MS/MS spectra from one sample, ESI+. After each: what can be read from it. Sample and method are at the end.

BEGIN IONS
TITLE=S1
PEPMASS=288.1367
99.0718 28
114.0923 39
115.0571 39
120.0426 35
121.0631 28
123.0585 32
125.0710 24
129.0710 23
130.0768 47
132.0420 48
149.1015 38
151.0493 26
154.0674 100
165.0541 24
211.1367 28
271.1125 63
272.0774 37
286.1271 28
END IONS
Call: Low-mass fragments fit 114.0923 C6H12NO+. Tentative formulas, best first: C12H22N3O3S+ (73% of fragment height). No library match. Retention 7.5 min.

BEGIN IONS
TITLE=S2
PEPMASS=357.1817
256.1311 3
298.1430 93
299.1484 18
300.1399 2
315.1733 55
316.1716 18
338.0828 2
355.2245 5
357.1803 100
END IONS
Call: Ion C20H25N2O4+, likely [M+H]+ of C20H24N2O4; structure open. Estimated probability 0.76. Retention 8.4 min.
Structure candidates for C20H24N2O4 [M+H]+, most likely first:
- CC(=O)NCCc1ccc(O)cc1-c1cc(O)ccc1CCNC(C)=O (in silico), p=9%
- CC(=O)NCCc1cccc(O)c1-c1c(O)cccc1CCNC(C)=O, p=8%
- CC(=O)NCCc1ccc(Oc2cc(CCNC(C)=O)ccc2O)cc1, p=8%
- CC(=O)NCCc1ccc(O)c(-c2cc(CCNC(C)=O)ccc2O)c1, p=7%
- other, p=68%
Annotated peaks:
- 357.1803 C20H25N2O4+ precursor
- 298.1430 C18H20NO3+ (C2H5NO lost)

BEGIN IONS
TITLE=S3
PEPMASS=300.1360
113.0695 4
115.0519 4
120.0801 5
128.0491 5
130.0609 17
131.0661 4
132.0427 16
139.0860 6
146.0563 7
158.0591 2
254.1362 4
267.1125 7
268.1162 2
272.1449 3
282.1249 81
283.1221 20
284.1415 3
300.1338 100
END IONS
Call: Ion C16H18N3O3+, likely [M+H]+ of C16H17N3O3; structure open. Estimated probability 0.83. Retention 7.9 min.
Structure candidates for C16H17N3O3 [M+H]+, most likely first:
- O=C1C2CC3(O)c4ccccc4NC3N2C(=O)C2CCCN12, p=22%
- O=C1NC(CC23OC2Nc2ccccc23)C(=O)N2CCCC12 (in silico), p=6%
- CC12CCC(=O)N1C(Cc1c[nH]c3ccccc13)C(=O)N2O, p=4%
- other, p=68%
Annotated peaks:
- 282.1249 C16H16N3O2+ (H2O lost)
- 146.0563 C4H8N3O3+
- 139.0860 C7H11N2O+
- 132.0427 C8H6NO+
- 130.0609 C4H8N3O2+
- 128.0491 C9H6N+
- 120.0801 C8H10N+
- 115.0519 C9H7+
- 113.0695 C5H9N2O+

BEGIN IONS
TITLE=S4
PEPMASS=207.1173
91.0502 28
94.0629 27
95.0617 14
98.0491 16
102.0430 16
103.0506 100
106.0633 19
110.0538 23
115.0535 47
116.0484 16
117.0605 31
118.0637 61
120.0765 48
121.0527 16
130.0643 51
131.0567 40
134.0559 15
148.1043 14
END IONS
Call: Formula: undetermined. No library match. Retention 7.8 min.

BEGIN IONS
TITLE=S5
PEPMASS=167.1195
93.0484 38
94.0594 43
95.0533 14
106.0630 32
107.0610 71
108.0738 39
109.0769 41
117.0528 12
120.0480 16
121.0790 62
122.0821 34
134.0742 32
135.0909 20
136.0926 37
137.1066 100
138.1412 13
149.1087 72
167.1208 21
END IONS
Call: Ion C9H15N2O+, likely [M+H]+ of C9H14N2O; structure open. Retention 7.4 min.

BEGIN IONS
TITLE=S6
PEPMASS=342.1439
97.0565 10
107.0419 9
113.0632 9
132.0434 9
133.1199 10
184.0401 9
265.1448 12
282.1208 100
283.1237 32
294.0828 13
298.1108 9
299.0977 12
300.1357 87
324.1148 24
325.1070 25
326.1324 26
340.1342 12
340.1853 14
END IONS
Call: Precursor loses C2H4O2 to 282.1208. Low-mass fragments fit 133.1199 C7H17O2+. Formula: undetermined. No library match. Retention 8.2 min.

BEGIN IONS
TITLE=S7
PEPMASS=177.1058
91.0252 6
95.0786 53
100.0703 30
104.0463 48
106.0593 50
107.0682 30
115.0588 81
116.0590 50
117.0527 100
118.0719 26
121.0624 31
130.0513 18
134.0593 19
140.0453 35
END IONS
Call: Formula: undetermined. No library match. Retention 7.4 min.

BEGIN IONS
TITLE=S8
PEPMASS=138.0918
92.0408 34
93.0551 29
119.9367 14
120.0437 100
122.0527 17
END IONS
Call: Ion C8H12NO+, likely [M+H]+ of C8H11NO; structure open. Some main peaks are unassigned, so the spectrum may be mixed. Retention 7.6 min.

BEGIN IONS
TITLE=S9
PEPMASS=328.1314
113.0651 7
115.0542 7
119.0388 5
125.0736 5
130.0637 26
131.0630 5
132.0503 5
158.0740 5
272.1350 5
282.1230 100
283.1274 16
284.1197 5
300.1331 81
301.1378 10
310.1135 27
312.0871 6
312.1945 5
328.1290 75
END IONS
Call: Best ion formula, uncertain: C17H18N3O4+. Estimated probability 0.60. Retention 8.1 min.
Annotated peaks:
- 328.1290 C17H18N3O4+ precursor
- 300.1331 C16H18N3O3+ (CO lost)
- 282.1230 C16H16N3O2+ (CH2O2 lost)
- 272.1350 C15H18N3O2+ (C2O2 lost)
- 130.0637 C9H8N+
- 115.0542 C9H7+

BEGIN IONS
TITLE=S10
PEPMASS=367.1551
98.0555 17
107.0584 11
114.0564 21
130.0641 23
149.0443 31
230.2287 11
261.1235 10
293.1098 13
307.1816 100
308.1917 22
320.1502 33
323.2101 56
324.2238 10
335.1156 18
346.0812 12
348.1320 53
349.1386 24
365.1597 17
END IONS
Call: Precursor loses H2O to 349.1386. Formula: undetermined. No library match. Retention 7.5 min.

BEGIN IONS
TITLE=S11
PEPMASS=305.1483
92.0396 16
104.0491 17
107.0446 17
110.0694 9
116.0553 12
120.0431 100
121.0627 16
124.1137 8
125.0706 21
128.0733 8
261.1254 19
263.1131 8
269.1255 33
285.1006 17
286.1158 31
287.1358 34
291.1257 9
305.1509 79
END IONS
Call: Precursor loses H2O to 287.1358, 2 H2O to 269.1255. Formula: undetermined. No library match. Retention 7.3 min.

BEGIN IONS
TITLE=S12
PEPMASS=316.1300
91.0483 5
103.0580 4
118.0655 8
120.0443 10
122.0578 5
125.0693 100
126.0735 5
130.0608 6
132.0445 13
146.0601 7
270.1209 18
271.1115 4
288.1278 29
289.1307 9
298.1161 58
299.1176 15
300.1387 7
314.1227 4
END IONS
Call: Ion C16H18N3O4+, likely [M+H]+ of C16H17N3O4; structure open. Estimated probability 0.84. Retention 7.9 min.
Structure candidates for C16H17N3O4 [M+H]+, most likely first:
- Asperochramide D, O=C1NC(CC2(O)C(=O)Nc3ccccc32)C(=O)N2CCCC12, p=18%
- Maremycin D2, C=C1NC(=O)C(C(C)C2(O)C(=O)N(C)c3ccccc32)NC1=O, p=16%
- other, p=66%
Annotated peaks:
- 298.1161 C16H16N3O3+ (H2O lost)
- 270.1209 C15H16N3O2+ (CH2O2 lost)
- 146.0601 C9H8NO+
- 132.0445 C8H6NO+
- 130.0608 C4H8N3O2+
- 125.0693 C6H9N2O+
- 122.0578 C7H8NO+
- 120.0443 C7H6NO+
- 118.0655 C8H8N+
- 91.0483 C2H7N2O2+

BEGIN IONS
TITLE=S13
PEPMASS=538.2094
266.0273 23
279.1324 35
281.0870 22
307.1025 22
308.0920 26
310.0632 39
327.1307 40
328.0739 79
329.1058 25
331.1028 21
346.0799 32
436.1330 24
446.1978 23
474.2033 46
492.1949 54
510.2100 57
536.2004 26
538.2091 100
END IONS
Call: Precursor loses CO to 510.2100. Tentative formulas, best first: C24H37NNaO9S+ (95% of fragment height). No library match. Retention 7.8 min.

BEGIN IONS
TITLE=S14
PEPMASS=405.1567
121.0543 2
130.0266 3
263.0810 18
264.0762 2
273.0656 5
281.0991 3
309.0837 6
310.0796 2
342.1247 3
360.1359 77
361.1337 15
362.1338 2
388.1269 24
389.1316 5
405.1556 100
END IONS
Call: Precursor loses NH3 to 388.1269. Tentative formulas, best first: C17H26N4NaO4S+ (95% of fragment height). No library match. Retention 8.2 min.

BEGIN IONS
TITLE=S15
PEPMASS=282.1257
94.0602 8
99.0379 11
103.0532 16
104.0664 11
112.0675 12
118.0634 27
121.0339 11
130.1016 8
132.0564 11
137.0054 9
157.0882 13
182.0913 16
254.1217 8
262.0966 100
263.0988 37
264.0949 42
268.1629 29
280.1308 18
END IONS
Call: Composition C16H16N3O2+; not identified further. Another ion of the same compound would help confirm this. Retention 7.4 min.

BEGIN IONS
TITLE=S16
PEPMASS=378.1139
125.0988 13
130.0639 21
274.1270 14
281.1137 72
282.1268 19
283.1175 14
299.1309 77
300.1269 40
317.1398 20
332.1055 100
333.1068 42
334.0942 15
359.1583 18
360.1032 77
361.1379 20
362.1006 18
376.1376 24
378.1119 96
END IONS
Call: Best ion formula, uncertain: C17H20N3O5S+. Retention 8.4 min.

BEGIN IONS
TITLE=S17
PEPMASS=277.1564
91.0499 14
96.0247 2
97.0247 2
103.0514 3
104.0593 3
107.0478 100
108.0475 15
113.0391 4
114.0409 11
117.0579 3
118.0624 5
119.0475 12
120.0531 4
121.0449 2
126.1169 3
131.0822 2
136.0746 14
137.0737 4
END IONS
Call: [M+H]+ of C15H20N2O3; probably Cyclo(Tyr-Leu), CC(C)CC1NC(=O)C(Cc2ccc(O)cc2)NC1=O or a near isomer. Estimated probability 0.78. Retention 7.7 min.
Structure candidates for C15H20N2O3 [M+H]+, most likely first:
- Cyclo(Tyr-Leu), CC(C)CC1NC(=O)C(Cc2ccc(O)cc2)NC1=O, p=27%
- CCC(C)C1NC(=O)C(Cc2ccc(O)cc2)NC1=O, p=14%
- other, p=59%
Annotated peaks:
- 136.0746 C8H10NO+
- 119.0475 C8H7O+
- 113.0391 C9H5+
- 107.0478 C7H7O+
- 91.0499 C2H7N2O2+

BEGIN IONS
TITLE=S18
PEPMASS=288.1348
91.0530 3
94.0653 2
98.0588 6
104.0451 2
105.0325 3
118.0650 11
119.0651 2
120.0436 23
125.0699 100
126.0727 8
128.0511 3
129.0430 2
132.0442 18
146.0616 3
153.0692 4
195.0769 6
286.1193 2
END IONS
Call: Best ion formula, uncertain: C15H18N3O3+. Estimated probability 0.80. Retention 8.4 min.
Annotated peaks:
- 195.0769 C9H11N2O3+ (C6H7N lost)
- 153.0692 C12H9+
- 132.0442 C8H6NO+
- 125.0699 C6H9N2O+
- 120.0436 C7H6NO+
- 118.0650 C8H8N+
- 98.0588 C5H8NO+

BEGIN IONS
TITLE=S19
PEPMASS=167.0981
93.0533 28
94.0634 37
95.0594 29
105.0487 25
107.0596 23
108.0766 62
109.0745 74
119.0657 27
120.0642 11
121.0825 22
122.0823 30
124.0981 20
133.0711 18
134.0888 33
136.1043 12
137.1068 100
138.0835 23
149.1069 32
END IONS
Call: Formula: undetermined. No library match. Retention 7.4 min.

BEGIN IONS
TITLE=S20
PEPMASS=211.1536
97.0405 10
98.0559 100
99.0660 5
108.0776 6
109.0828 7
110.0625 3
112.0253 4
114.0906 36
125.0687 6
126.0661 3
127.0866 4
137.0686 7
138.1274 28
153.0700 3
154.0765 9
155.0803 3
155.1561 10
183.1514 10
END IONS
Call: Low-mass fragments fit 138.1274 C9H16N+. Formula: undetermined. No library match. Retention 7.8 min.

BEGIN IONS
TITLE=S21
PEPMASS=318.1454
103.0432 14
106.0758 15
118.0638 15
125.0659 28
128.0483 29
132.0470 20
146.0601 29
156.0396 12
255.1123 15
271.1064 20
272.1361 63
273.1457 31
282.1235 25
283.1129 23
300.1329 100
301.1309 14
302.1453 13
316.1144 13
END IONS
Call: Best ion formula, uncertain: C16H20N3O4+. Estimated probability 0.63. Retention 8.1 min.
Annotated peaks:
- 300.1329 C16H18N3O3+ (H2O lost)
- 282.1235 C16H16N3O2+ (2 H2O lost)
- 272.1361 C15H18N3O2+ (CH2O2 lost)
- 271.1064 C15H15N2O3+ (CH5NO lost)
- 255.1123 C15H15N2O2+ (CH5NO2 lost)
- 156.0396 C5H6N3O3+
- 146.0601 C9H8NO+
- 128.0483 C9H6N+
- 118.0638 C8H8N+

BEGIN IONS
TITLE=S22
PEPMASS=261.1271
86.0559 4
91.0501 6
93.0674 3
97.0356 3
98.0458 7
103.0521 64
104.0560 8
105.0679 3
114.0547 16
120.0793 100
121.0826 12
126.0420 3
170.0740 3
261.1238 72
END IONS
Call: Best ion formula, uncertain: C14H17N2O3+. Estimated probability 0.79. Retention 7.2 min.
Annotated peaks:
- 261.1238 C14H17N2O3+ precursor
- 120.0793 C8H10N+
- 114.0547 C5H8NO2+
- 103.0521 C8H7+
- 91.0501 C2H7N2O2+

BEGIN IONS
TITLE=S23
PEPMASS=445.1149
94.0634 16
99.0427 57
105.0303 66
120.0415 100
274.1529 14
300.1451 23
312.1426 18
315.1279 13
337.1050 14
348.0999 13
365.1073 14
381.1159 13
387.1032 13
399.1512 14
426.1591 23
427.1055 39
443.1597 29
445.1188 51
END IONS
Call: Tentative formulas, best first: C20H23ClN2NaO6+ (85% of fragment height). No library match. Retention 7.9 min.

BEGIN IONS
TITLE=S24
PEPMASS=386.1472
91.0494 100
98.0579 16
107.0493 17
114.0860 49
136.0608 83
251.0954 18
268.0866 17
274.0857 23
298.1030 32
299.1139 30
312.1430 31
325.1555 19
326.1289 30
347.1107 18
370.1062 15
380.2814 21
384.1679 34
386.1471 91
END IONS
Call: Ion C18H20N5O5+, likely [M+H]+ of C18H19N5O5; structure open. Class: Purine nucleosides. This scan alone may not settle the call. Estimated probability 0.89. Retention 8.0 min.
Structure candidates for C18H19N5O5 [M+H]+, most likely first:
- Cc1ccc(C(=O)OCC2OC(n3cnc4c(N)ncnc43)C(O)C2O)cc1, p=11%
- Nc1ncnc2c1ncn2C1OC(COC(=O)Cc2ccccc2)C(O)C1O, p=8%
- other, p=81%
Annotated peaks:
- 386.1471 C18H20N5O5+ precursor
- 312.1430 C16H18N5O2+ (C2H2O3 lost)
- 299.1139 C15H15N4O3+ (C3H5NO2 lost)
- 107.0493 C7H7O+
- 91.0494 C2H7N2O2+

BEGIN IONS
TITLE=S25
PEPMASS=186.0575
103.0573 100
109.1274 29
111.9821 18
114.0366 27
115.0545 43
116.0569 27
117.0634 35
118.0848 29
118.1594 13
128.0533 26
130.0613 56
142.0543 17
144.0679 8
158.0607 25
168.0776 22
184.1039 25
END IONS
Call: Precursor loses CO to 158.0607. Formula: undetermined. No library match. Retention 7.2 min.

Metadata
Organism or sample type: Streptomyces
Mass spectrometer: micrOTOF-Q II
Preparation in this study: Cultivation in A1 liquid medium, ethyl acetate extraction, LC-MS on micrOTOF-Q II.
Study design: Marine bacteria isolated from Brazilian waters were grown in A1 liquid medium and extracted with ethyl acetate. The design compares different isolates against a medium-only control.
Run details: extract: ethyl acetate; strain: BRB-033; medium: A1 liquid medium; material: bacterial culture extract; method: micrOTOF-Q II
Project: Marine Bacteria from Sao / Brazil
MassIVE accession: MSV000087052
